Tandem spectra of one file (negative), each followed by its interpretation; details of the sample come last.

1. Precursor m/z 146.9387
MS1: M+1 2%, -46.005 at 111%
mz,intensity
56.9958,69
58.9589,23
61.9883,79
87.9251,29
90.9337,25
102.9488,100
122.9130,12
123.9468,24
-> Reads as inorganic or metal-containing ion. RT = 13.4 min Energy setting: 30.

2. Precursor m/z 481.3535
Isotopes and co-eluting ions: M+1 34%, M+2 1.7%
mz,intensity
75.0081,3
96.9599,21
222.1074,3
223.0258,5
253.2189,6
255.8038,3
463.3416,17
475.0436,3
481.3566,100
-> Mass differences fit H2O to 463.3416. Formula: undetermined. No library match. RT = 13.5 min Energy setting: 30.

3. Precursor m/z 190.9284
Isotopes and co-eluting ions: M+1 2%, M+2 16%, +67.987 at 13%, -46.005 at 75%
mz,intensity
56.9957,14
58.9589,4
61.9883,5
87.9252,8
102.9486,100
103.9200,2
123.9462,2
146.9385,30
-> Reads as inorganic or metal-containing ion. RT = 13.6 min Energy setting: 30.

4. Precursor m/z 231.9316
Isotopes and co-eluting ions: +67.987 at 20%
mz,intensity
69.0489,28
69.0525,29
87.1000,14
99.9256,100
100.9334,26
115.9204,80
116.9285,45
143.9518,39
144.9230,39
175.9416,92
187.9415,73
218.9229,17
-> Reads as inorganic or metal-containing ion. RT = 13.6 min Energy setting: 30.

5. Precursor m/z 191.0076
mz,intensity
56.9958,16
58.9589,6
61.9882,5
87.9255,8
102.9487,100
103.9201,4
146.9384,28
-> Best ion formula, uncertain: C6H4N2NaO4-. This ion alone may not settle the call. Some main peaks are unassigned, so the spectrum may be mixed. The spectrum may be mixed. RT = 13.7 min Energy setting: 30.

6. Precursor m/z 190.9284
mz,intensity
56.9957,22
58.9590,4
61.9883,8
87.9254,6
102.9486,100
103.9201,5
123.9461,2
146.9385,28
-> Reads as inorganic or metal-containing ion. The spectrum may be mixed. RT = 13.9 min Energy setting: 30.

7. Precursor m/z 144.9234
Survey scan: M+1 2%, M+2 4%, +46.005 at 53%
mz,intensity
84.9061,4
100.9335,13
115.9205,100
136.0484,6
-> Reads as inorganic or metal-containing ion. RT = 13.9 min Energy setting: 30.

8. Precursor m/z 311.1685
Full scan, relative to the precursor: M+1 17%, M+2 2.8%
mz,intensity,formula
67.9694,5,
114.9137,1,
149.0969,2,C10H13O-
183.0118,11,C8H7O3S-
184.0198,1,
187.1953,1,
212.0928,1,
213.9934,1,
311.1687,100,C17H27O3S- (precursor)
-> Best ion formula, uncertain: C17H27O3S-. RT = 13.9 min Energy setting: 30.
Structure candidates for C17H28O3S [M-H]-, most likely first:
- 4-undecan-3-ylbenzenesulfonic acid, CCCCCCCCC(CC)c1ccc(S(=O)(=O)O)cc1, p=0.20
- 4-undecylbenzenesulfonic acid, CCCCCCCCCCCc1ccc(S(=O)(=O)O)cc1, p=0.09
- C11-LAS, CCCCCCC(CCCC)c1ccc(S(=O)(=O)O)cc1, p=0.07
- 4-undecan-2-ylbenzenesulfonic acid, CCCCCCCCCC(C)c1ccc(S(=O)(=O)O)cc1, p=0.03
- something else, p=0.61

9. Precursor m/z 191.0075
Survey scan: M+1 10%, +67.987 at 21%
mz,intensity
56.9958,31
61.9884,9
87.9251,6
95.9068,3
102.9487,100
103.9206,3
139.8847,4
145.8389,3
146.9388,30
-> Best ion formula, uncertain: C6H4N2NaO4-. This ion alone may not settle the call. Some main peaks are unassigned, so the spectrum may be mixed. RT = 14.0 min Energy setting: 30.

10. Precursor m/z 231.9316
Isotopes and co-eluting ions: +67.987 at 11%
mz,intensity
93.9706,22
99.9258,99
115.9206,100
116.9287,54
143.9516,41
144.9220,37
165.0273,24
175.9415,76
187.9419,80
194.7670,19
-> Reads as inorganic or metal-containing ion. RT = 14.2 min Energy setting: 30.

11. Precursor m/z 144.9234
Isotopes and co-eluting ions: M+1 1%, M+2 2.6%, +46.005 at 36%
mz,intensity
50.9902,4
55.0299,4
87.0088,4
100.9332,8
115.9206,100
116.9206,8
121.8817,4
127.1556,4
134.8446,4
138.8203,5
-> Probably not a sample metabolite as such: iron adduct ion, FeC2HO4-. A better scan would help confirm this. RT = 14.2 min Energy setting: 30.

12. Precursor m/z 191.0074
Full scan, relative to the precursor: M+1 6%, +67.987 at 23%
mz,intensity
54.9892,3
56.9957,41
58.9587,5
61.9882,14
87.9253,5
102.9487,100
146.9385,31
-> Best ion formula, uncertain: C6H4N2NaO4-. This ion alone may not settle the call. Some main peaks are unassigned, so the spectrum may be mixed. RT = 14.3 min Energy setting: 30.

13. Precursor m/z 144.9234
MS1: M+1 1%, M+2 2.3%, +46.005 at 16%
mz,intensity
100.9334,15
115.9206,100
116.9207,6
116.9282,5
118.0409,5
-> Reads as inorganic or metal-containing ion. A better scan would help confirm this. RT = 14.4 min Energy setting: 30.

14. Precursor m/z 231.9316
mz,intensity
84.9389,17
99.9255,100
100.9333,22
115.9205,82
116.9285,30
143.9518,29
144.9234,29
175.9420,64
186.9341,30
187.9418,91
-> Reads as inorganic or metal-containing ion. RT = 14.5 min Energy setting: 30.

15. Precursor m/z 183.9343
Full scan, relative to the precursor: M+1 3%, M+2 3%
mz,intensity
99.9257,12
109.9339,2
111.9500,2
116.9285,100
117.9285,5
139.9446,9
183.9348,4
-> Reads as inorganic or metal-containing ion. RT = 14.5 min Energy setting: 30.

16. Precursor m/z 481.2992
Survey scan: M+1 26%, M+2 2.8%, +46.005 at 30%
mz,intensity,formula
55.9196,1,
58.0347,1,
60.9607,2,
96.9600,37,HO4S-
436.0202,1,
481.2981,100,C27H45O5S- (precursor)
-> Likely formula C27H46O5S ([M-H]-, ion C27H45O5S-). Class: Steroids and steroid derivatives. RT = 14.5 min Energy setting: 30.
Structure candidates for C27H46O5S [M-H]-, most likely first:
- larsucosterol, CC(CCCC(C)(C)O)C1CCC2C3CC=C4CC(OS(=O)(=O)O)CCC4(C)C3CCC12C, p=0.34
- hydroxycholesterol 24-sulfate, CC(C)C(CCC(C)C1CCC2C3CC=C4CC(O)CCC4(C)C3CCC12C)OS(=O)(=O)O, p=0.09
- hydroxycholesterol 3-sulfate, CC(C)C(O)CCC(C)C1CCC2C3CC=C4CC(OS(=O)(=O)O)CCC4(C)C3CCC12C, p=0.09
- CC(C)CCCC(C)C1CCC2C3CC4OC45CC(OS(=O)(=O)O)CCC5(C)C3CCC12C, p=0.04
- 26-hydroxycholesterol 3-sulfate, CC(CO)CCCC(C)C1CCC2C3CC=C4CC(OS(=O)(=O)O)CCC4(C)C3CCC12C, p=0.04
- something else, p=0.40

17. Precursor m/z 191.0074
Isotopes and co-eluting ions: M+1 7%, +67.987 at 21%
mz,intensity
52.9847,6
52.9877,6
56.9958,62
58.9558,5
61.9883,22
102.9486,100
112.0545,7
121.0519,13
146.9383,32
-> Best ion formula, uncertain: C6H4N2NaO4-. This ion alone may not settle the call. Some main peaks are unassigned, so the spectrum may be mixed. RT = 14.5 min Energy setting: 30.

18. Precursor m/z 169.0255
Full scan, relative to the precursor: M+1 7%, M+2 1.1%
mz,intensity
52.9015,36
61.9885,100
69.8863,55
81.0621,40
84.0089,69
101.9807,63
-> Best ion formula, uncertain: C6H5N2O4-. Some main peaks are unassigned, so the spectrum may be mixed. RT = 14.6 min Energy setting: 30.

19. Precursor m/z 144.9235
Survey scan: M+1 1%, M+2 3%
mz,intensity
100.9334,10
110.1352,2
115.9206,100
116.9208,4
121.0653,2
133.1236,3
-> Reads as inorganic or metal-containing ion. A better scan would help confirm this. RT = 14.7 min Energy setting: 30.

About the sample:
Instrument: Thermo Scientific Q Exactive Plus
Repository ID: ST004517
